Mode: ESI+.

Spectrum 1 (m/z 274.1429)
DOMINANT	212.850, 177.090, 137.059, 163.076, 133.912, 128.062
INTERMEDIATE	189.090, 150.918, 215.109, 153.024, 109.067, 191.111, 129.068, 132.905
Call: Best ion formula, uncertain: C16H20NO3+. Much of the strong signal is not assigned to this ion. Elutes at 6.6 min. CE 15.

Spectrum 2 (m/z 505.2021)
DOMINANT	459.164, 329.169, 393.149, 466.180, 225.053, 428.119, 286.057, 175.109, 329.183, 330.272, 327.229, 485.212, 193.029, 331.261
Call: The ion is C24H34NaO10+. This scan alone may not settle the call. Elutes at 6.8 min. CE 15.

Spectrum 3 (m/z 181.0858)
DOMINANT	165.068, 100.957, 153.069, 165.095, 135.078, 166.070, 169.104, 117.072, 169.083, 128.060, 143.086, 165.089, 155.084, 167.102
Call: Best ion formula, uncertain: C10H13O3+. This scan alone may not settle the call. Much of the strong signal is not assigned to this ion. Elutes at 7.0 min. CE 15.

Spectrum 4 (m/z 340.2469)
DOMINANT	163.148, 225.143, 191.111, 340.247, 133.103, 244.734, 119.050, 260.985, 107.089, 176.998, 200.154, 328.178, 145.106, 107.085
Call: Best ion formula, uncertain: C19H34NO4+. This scan alone may not settle the call. Much of the strong signal is not assigned to this ion. Elutes at 7.1 min. CE 15.

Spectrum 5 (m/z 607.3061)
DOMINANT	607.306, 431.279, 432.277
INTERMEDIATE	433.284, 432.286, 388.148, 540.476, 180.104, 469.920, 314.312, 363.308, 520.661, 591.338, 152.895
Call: [M+Na]+ of C30H48O11; probably Cholic acid glucuronide, CC(CCC(=O)O)C1CCC2C3C(O)CC4CC(OC5OC(C(=O)O)C(O)C(O)C5O)CCC4(C)C3CC(O)C12C or a near isomer. This scan alone may not settle the call. (p = 0.78). Elutes at 6.7 min. CE 15.
Ranked candidates for C30H48O11 [M+Na]+: choloyl-24-O-(beta-glucuronate), CC(CCC(=O)OC1OC(C(=O)O)C(O)C(O)C1O)C1CCC2C3C(O)CC4CC(O)CCC4(C)C3CC(O)C12C (6%); Cholic acid glucuronide, CC(CCC(=O)O)C1CCC2C3C(O)CC4CC(OC5OC(C(=O)O)C(O)C(O)C5O)CCC4(C)C3CC(O)C12C (4%); none of these (90%)

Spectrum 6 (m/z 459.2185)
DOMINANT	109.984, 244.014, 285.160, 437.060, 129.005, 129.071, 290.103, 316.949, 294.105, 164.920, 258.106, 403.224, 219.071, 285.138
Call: The ion is C20H36NaO10+. This scan alone may not settle the call. Elutes at 6.8 min. CE 15.

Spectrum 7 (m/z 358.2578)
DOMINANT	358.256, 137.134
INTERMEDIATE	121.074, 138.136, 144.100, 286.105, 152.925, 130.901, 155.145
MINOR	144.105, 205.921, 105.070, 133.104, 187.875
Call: The ion is C19H36NO5+. This scan alone may not settle the call. Elutes at 6.9 min. CE 15.

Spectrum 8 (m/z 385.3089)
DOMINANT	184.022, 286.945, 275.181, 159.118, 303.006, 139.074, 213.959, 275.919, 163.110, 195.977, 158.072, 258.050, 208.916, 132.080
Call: The ion is C26H41O2+. This scan alone may not settle the call. Much of the strong signal is not assigned to this ion. Elutes at 6.9 min. CE 15.

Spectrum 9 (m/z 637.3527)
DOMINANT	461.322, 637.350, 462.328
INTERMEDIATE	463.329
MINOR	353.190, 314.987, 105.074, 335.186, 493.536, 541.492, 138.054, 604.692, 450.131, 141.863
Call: Best ion formula, uncertain: C32H54NaO11+. This scan alone may not settle the call. (p = 0.79). Elutes at 6.8 min. CE 15.
Peak assignments: 637.350: precursor; 461.322: C26H46NaO5+

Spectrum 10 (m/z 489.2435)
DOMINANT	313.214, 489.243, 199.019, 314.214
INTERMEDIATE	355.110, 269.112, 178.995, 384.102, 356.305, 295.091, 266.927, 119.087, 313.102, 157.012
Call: [M+Na]+ of C25H38O8; a weak lead is Androsterone glucuronide, CC12CCC3C(CCC4CC(OC5OC(C(=O)O)C(O)C(O)C5O)CCC43C)C1CCC2=O or something close to it. This scan alone may not settle the call. (p = 0.53). Elutes at 7.0 min. CE 15.
Ranked candidates for C25H38O8 [M+Na]+: Androsterone glucuronide, CC12CCC3C(CCC4CC(OC5OC(C(=O)O)C(O)C(O)C5O)CCC43C)C1CCC2=O (53%); none of these (47%)
Peak assignments: 489.243: precursor; 313.214: C19H30NaO2+; 313.102: C16H18NaO5+; 178.995: C6H4NaO5+; 157.012: C4H6NaO5+; 119.087: C9H11+

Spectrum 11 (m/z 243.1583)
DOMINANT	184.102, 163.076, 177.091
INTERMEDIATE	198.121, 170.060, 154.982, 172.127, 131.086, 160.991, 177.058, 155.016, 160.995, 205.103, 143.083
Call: No confident formula. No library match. Elutes at 6.6 min. CE 15.

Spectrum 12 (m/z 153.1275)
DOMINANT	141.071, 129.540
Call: Best ion formula, uncertain: C10H17O+. This scan alone may not settle the call. Much of the strong signal is not assigned to this ion. Elutes at 6.6 min. CE 15.

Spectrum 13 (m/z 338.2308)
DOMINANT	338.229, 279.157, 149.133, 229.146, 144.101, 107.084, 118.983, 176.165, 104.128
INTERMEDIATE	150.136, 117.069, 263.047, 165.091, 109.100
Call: Mass differences fit C3H9N to 279.157. Fragments with one fitting formula: 149.133 C11H17+. No confident formula. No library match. Elutes at 6.7 min. CE 15.

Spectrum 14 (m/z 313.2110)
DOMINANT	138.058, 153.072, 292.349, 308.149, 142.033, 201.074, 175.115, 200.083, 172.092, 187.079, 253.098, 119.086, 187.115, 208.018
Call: Best ion formula, uncertain: C19H30NaO2+. Possibly formed in the source. Much of the strong signal is not assigned to this ion. Elutes at 7.1 min. CE 15.

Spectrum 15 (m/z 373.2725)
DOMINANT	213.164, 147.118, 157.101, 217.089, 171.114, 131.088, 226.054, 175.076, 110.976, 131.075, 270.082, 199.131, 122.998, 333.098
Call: Best ion formula, uncertain: C24H37O3+. Much of the strong signal is not assigned to this ion. Elutes at 6.7 min. CE 15.

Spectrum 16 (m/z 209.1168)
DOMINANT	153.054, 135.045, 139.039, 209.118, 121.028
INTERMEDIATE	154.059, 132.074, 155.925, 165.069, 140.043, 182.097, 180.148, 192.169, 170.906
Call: The ion is C12H17O3+. This scan alone may not settle the call. (p = 0.97). Elutes at 7.0 min. CE 15.
Peak assignments: 209.118: precursor; 153.054: C8H9O3+ (C4H8 lost); 139.039: C7H7O3+ (C5H10 lost); 135.045: C8H7O2+ (C4H10O lost); 121.028: C7H5O2+ (C5H12O lost)

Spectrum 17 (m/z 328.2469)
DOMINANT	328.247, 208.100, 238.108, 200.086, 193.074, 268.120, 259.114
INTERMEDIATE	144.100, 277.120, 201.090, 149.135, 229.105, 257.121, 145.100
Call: Best ion formula, uncertain: C18H34NO4+. This scan alone may not settle the call. Much of the strong signal is not assigned to this ion. Elutes at 7.0 min. CE 15.

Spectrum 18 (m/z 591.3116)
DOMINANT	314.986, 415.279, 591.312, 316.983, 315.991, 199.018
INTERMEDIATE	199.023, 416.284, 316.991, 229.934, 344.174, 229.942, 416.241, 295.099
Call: The ion is C30H48NaO10+. This scan alone may not settle the call. Much of the strong signal is not assigned to this ion. Elutes at 6.9 min. CE 15.

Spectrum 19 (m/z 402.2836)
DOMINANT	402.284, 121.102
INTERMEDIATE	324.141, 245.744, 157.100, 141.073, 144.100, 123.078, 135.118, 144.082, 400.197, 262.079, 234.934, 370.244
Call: Fragments with one fitting formula: 135.118 C10H15+, 121.102 C9H13+. No confident formula. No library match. Elutes at 6.8 min. CE 15.

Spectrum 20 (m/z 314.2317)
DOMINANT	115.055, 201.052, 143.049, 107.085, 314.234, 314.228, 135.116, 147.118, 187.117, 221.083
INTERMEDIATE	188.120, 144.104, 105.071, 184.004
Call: Best ion formula, uncertain: C17H32NO4+. This scan alone may not settle the call. Much of the strong signal is not assigned to this ion. Elutes at 6.6 min. CE 15.

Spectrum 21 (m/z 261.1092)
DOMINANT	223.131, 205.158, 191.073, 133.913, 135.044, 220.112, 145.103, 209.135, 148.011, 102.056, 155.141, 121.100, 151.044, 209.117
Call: Fragments with one fitting formula: 102.056 C4H8NO2+. No confident formula. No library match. Elutes at 7.0 min. CE 15.

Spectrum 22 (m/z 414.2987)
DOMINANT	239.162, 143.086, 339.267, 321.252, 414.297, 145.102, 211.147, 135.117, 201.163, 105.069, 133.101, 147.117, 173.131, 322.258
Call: The ion is C26H40NO3+. Class: Steroids and steroid derivatives. (p = 1.00). Elutes at 7.0 min. CE 15.
Peak assignments: 414.297: precursor; 339.267: C24H35O+ (C2H5NO2 lost); 211.147: C16H19+; 201.163: C15H21+; 173.131: C13H17+; 147.117: C11H15+; 145.102: C11H13+; 143.086: C11H11+; 135.117: C10H15+; 133.101: C10H13+; 105.069: C8H9+

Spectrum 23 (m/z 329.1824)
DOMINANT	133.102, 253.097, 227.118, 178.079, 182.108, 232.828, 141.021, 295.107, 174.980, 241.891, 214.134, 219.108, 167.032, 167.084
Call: Best ion formula, uncertain: C14H25N4O5+. The call may need more than this one scan. Much of the strong signal is not assigned to this ion. The spectrum may be mixed. Elutes at 6.7 min. CE 15.

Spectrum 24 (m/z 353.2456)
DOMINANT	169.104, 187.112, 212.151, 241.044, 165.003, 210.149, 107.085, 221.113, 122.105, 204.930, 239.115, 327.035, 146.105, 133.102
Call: Best ion formula, uncertain: C24H33O2+. This scan alone may not settle the call. Much of the strong signal is not assigned to this ion. Elutes at 7.1 min. CE 15.

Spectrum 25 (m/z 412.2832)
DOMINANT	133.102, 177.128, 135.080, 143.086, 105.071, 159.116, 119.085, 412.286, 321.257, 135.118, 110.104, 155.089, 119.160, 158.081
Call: Best ion formula, uncertain: C26H38NO3+. This scan alone may not settle the call. (p = 0.85). Elutes at 6.6 min. CE 15.
Peak assignments: 412.286: precursor; 321.257: C24H33+ (C2H5NO3 lost); 177.128: C12H17O+; 159.116: C12H15+; 158.081: C7H12NO3+; 143.086: C11H11+; 135.118: C10H15+; 135.080: C9H11O+; 133.102: C10H13+; 119.085: C9H11+; 105.071: C8H9+

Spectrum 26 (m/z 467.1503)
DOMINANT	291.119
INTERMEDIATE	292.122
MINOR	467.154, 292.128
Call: Best ion formula, uncertain: C20H28NaO11+. (p = 0.63). Elutes at 7.0 min. CE 15.
Peak assignments: 467.154: precursor; 291.119: C14H20NaO5+

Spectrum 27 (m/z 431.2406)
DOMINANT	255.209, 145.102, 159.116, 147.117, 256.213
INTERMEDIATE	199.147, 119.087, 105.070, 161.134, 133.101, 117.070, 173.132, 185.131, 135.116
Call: [M+H-2H2O]+ of C25H38O8; probably Androsterone glucuronide, CC12CCC3C(CCC4CC(OC5OC(C(=O)O)C(O)C(O)C5O)CCC43C)C1CCC2=O or a near isomer. (p = 0.80). Elutes at 7.1 min. CE 15.
Ranked candidates for C25H38O8 [M+H-2H2O]+: Androsterone glucuronide, CC12CCC3C(CCC4CC(OC5OC(C(=O)O)C(O)C(O)C5O)CCC43C)C1CCC2=O (80%); 5alpha-dihydrotestosterone 17-O-(beta-glucuronate), CC12CCC(=O)CC1CCC1C2CCC2(C)C(OC3OC(C(=O)O)C(O)C(O)C3O)CCC12 (6%); none of these (14%)
Peak assignments: 255.209: C19H27+; 199.147: C15H19+; 185.131: C14H17+; 173.132: C13H17+; 161.134: C12H17+; 159.116: C12H15+; 147.117: C11H15+; 145.102: C11H13+; 135.116: C10H15+; 133.101: C10H13+; 119.087: C9H11+; 117.070: C9H9+; 105.070: C8H9+

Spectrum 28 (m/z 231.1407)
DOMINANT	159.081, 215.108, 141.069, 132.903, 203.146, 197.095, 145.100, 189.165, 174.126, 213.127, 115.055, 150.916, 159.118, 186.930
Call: Mass differences fit CO to 203.146. No confident formula. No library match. Elutes at 6.6 min. CE 15.

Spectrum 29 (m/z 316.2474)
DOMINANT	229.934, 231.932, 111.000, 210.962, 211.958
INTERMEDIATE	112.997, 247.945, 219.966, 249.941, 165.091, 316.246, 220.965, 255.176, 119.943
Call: Best ion formula, uncertain: C17H34NO4+. Much of the strong signal is not assigned to this ion. Elutes at 6.8 min. CE 15.

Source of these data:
Mass spectrometer: Waters SYNAPT G2-S
